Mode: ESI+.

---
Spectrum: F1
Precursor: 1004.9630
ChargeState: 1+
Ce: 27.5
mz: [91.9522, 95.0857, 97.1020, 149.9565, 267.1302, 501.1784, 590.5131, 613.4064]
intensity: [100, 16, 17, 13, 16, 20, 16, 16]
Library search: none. Formula: undetermined. Small ions: 97.1020 C7H13+, 95.0857 C7H11+. Observed at 1362 s.

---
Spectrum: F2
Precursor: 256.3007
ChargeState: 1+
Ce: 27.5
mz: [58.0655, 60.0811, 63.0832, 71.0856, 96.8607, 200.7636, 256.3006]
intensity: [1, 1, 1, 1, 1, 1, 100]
Tentatively Trimethyltetradecylammonium, CCCCCCCCCCCCCC[N+](C)(C)C or a related isomer (C17H38N, [M]+). Class: Organonitrogen compounds. Confidence 0.56. Observed at 1372 s.
Fragment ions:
58.0655 = C3H8N+
60.0811 = C3H10N+
71.0856 = C5H11+
256.3006 = C17H38N+ (precursor)
Structure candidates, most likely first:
Trimethyltetradecylammonium, CCCCCCCCCCCCCC[N+](C)(C)C as [M]+ 0.56
N,N-dimethylpentadecan-1-amine, CCCCCCCCCCCCCCCN(C)C as [M+H]+ 0.04
not listed 0.40

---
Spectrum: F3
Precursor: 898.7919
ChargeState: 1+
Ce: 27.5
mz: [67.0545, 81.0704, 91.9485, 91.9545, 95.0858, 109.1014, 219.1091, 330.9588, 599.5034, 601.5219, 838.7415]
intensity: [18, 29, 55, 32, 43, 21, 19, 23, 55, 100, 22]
Ion C57H104NO6+, likely [M+NH4]+ of C57H100O6; structure open. Class: Glycerolipids. This scan alone may not settle the call. Confidence 0.90. Observed at 1384 s.
Fragment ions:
67.0545 = C5H7+
81.0704 = C6H9+
95.0858 = C7H11+
109.1014 = C8H13+
599.5034 = C39H67O4+
601.5219 = C39H69O4+

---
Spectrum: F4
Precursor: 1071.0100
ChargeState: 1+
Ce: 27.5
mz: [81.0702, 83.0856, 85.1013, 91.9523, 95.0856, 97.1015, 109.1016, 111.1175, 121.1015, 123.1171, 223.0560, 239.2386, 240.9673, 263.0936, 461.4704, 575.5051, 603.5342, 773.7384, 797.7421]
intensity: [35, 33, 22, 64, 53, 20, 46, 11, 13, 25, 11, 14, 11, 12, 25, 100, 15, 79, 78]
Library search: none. Formula: undetermined. Small ions: 123.1171 C9H15+, 121.1015 C9H13+, 111.1175 C8H15+, 109.1016 C8H13+, 97.1015 C7H13+, 95.0856 C7H11+, 85.1013 C6H13+, 83.0856 C6H11+, 81.0702 C6H9+. Observed at 1369 s.

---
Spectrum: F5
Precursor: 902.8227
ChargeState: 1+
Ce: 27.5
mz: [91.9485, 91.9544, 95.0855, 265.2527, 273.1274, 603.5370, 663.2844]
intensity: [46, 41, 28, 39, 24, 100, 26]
Ion C57H108NO6+, likely [M+NH4]+ of C57H104O6; structure open. Class: Glycerolipids. This scan alone may not settle the call. Confidence 0.88. Observed at 1379 s.
Fragment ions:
95.0855 = C7H11+
265.2527 = C18H33O+
603.5370 = C39H71O4+

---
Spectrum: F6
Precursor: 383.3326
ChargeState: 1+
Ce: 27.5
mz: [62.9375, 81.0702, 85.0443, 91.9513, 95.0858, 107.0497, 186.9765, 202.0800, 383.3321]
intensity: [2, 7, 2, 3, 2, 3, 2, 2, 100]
Ion C27H43O+, likely [M+H]+ of C27H42O; structure open. Class: Steroids and steroid derivatives. This scan alone may not settle the call. Confidence 0.81. Observed at 1364 s.
Fragment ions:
81.0702 = C6H9+
95.0858 = C7H11+
107.0497 = C7H7O+
383.3321 = C27H43O+ (precursor)
Structure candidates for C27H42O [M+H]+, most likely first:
3,5-cholestadien-7-one, CC(C)CCCC(C)C1CCC2C3C(=O)C=C4C=CCCC4(C)C3CCC12C 0.15
CC(C)CCCC(C)C1CCC2C3=CC(=O)C45CC4CCC5(C)C3CCC21C 0.07
CC(C)CCCC(C)C1CCC2C3=CC=C4CC(=O)CCC4(C)C3CCC21C 0.06
CC(C)CCCC(C)C1CCC2C3=CC(=O)C4CC=CCC4(C)C3CCC21C 0.04
CC(C)CCCC(C)C1CCC2C3C(C=O)=C4C=CCCC4(C)C3CCC12C 0.04
not listed 0.64

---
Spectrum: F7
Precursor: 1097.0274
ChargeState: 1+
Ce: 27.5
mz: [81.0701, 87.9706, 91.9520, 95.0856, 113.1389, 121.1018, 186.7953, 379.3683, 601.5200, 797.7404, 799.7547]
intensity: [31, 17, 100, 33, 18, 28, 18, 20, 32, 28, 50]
Tentative composition C71H134NO6+. This scan alone may not settle the call. Much of the strong signal is not assigned to this ion. Observed at 1376 s.

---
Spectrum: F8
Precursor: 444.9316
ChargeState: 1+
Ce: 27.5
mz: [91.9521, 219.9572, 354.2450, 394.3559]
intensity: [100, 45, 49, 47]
Reads as inorganic or metal-containing ion. This scan alone may not settle the call. Confidence 0.78. Observed at 1367 s.

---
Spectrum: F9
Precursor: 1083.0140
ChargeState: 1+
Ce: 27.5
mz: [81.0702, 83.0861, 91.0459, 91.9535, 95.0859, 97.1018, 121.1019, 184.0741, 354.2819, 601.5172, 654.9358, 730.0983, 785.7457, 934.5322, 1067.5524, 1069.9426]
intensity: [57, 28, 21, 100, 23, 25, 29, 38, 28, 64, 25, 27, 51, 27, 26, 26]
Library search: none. Formula: undetermined. Small ions: 121.1019 C9H13+, 97.1018 C7H13+, 95.0859 C7H11+, 83.0861 C6H11+, 81.0702 C6H9+. Observed at 1362 s.

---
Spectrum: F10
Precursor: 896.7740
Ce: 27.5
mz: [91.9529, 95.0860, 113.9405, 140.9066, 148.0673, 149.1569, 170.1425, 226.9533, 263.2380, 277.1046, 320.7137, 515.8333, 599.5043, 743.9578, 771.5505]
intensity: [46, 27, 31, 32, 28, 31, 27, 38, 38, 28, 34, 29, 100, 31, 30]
Ion C57H102NO6+, likely [M+NH4]+ of C57H98O6; structure open. Much of the strong signal is not assigned to this ion. Observed at 1375 s.

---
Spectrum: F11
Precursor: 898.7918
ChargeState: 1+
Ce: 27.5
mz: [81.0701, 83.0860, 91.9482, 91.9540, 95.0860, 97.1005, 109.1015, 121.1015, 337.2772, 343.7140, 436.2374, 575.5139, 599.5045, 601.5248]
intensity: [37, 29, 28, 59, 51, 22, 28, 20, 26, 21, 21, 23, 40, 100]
Tentative composition C57H104NO6+. Class: Glycerolipids. Confidence 0.74. Observed at 1362 s.
Fragment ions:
81.0701 = C6H9+
83.0860 = C6H11+
95.0860 = C7H11+
97.1005 = C7H13+
109.1015 = C8H13+
121.1015 = C9H13+
599.5045 = C39H67O4+
601.5248 = C39H69O4+

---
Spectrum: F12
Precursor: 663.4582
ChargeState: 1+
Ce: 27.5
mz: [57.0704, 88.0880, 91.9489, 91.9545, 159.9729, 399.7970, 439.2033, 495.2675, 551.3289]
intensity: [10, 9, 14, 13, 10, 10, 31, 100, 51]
Likely Tris(2,4-di-tert-butylphenyl)phosphate, CC(C)(C)c1ccc(OP(=O)(Oc2ccc(C(C)(C)C)cc2C(C)(C)C)Oc2ccc(C(C)(C)C)cc2C(C)(C)C)c(C(C)(C)C)c1 or a close isomer (C42H63O4P, [M+H]+). Confidence 0.85. Observed at 1382 s.
Fragment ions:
57.0704 = C4H9+
439.2033 = C26H32O4P+
495.2675 = C30H40O4P+
551.3289 = C34H48O4P+
Structure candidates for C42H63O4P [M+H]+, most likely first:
Tris(2,4-di-tert-butylphenyl)phosphate, CC(C)(C)c1ccc(OP(=O)(Oc2ccc(C(C)(C)C)cc2C(C)(C)C)Oc2ccc(C(C)(C)C)cc2C(C)(C)C)c(C(C)(C)C)c1 0.37
tris(3,5-ditert-butylphenyl) phosphate, CC(C)(C)c1cc(OP(=O)(Oc2cc(C(C)(C)C)cc(C(C)(C)C)c2)Oc2cc(C(C)(C)C)cc(C(C)(C)C)c2)cc(C(C)(C)C)c1 0.04
not listed 0.59

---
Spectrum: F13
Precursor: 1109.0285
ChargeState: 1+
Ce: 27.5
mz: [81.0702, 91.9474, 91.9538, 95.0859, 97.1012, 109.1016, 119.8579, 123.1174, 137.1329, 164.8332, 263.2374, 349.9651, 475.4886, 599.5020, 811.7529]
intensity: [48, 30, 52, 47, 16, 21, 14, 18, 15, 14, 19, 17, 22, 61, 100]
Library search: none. Formula: undetermined. Small ions: 137.1329 C10H17+, 123.1174 C9H15+, 109.1016 C8H13+, 97.1012 C7H13+, 95.0859 C7H11+, 81.0702 C6H9+. Observed at 1362 s.

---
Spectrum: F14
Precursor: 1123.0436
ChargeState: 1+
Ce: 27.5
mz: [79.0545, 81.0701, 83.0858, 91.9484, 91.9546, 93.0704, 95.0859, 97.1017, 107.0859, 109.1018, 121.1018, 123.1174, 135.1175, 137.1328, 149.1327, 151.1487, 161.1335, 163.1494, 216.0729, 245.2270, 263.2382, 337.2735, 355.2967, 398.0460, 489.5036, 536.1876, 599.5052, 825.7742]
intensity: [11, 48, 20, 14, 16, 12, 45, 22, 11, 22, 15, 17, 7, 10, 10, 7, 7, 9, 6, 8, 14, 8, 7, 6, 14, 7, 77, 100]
Tentative composition C73H136NO6+. Observed at 1371 s.
Fragment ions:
79.0545 = C6H7+
81.0701 = C6H9+
83.0858 = C6H11+
93.0704 = C7H9+
95.0859 = C7H11+
97.1017 = C7H13+
107.0859 = C8H11+
109.1018 = C8H13+
121.1018 = C9H13+
123.1174 = C9H15+
135.1175 = C10H15+
137.1328 = C10H17+
149.1327 = C11H17+
151.1487 = C11H19+
161.1335 = C12H17+
163.1494 = C12H19+
245.2270 = C18H29+
263.2382 = C18H31O+
337.2735 = C21H37O3+
489.5036 = C34H65O+
825.7742 = C55H101O4+

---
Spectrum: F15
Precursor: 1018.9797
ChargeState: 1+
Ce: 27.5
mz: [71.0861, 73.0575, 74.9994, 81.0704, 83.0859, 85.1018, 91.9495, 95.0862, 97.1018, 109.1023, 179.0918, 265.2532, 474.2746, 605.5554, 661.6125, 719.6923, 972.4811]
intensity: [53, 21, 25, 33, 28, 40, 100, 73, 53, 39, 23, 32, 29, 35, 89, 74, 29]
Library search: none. Formula: undetermined. Small ions: 109.1023 C8H13+, 97.1018 C7H13+, 95.0862 C7H11+, 85.1018 C6H13+, 83.0859 C6H11+, 81.0704 C6H9+, 71.0861 C5H11+. Observed at 1369 s.

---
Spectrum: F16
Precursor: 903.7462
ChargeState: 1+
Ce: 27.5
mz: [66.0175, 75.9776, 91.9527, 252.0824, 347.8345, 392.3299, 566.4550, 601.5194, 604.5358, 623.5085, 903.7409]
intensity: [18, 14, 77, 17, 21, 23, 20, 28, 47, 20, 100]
Tentative composition C59H99O6+. Another ion of the same compound would help confirm this. Observed at 1375 s.

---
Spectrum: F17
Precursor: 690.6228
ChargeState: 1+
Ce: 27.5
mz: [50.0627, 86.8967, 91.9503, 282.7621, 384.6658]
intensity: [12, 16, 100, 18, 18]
Reads as inorganic or metal-containing ion. Confidence 0.65. Observed at 1366 s.

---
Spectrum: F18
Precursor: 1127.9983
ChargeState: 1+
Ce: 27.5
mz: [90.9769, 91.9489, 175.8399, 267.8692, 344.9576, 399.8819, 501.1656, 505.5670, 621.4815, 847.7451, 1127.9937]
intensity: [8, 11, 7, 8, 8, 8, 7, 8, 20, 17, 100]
Tentative composition C73H132NaO6+. Another ion of the same compound would help confirm this. Observed at 1371 s.

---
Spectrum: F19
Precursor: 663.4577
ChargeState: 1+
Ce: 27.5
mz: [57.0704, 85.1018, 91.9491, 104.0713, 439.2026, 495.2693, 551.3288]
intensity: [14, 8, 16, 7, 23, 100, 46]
Likely Tris(2,4-di-tert-butylphenyl)phosphate, CC(C)(C)c1ccc(OP(=O)(Oc2ccc(C(C)(C)C)cc2C(C)(C)C)Oc2ccc(C(C)(C)C)cc2C(C)(C)C)c(C(C)(C)C)c1 or a close isomer (C42H63O4P, [M+H]+). Confidence 0.86. Observed at 1360 s.
Fragment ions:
57.0704 = C4H9+
85.1018 = C6H13+
439.2026 = C26H32O4P+
495.2693 = C30H40O4P+
551.3288 = C34H48O4P+
Structure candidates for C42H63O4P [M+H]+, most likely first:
Tris(2,4-di-tert-butylphenyl)phosphate, CC(C)(C)c1ccc(OP(=O)(Oc2ccc(C(C)(C)C)cc2C(C)(C)C)Oc2ccc(C(C)(C)C)cc2C(C)(C)C)c(C(C)(C)C)c1 0.38
tris(3,5-ditert-butylphenyl) phosphate, CC(C)(C)c1cc(OP(=O)(Oc2cc(C(C)(C)C)cc(C(C)(C)C)c2)Oc2cc(C(C)(C)C)cc(C(C)(C)C)c2)cc(C(C)(C)C)c1 0.04
not listed 0.58

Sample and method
Species: Mus musculus
Instrument: Thermo Q Exactive Orbitrap
Treatment: dimethyl fumarate
Material: blood plasma
Medium: high-fat diet
Sample metadata: sample source: Plasma; diet: HFD; chromatography: Reversed phase; Thermo Acclaim C30 (150 x 2.1mm,3um)
Dataset: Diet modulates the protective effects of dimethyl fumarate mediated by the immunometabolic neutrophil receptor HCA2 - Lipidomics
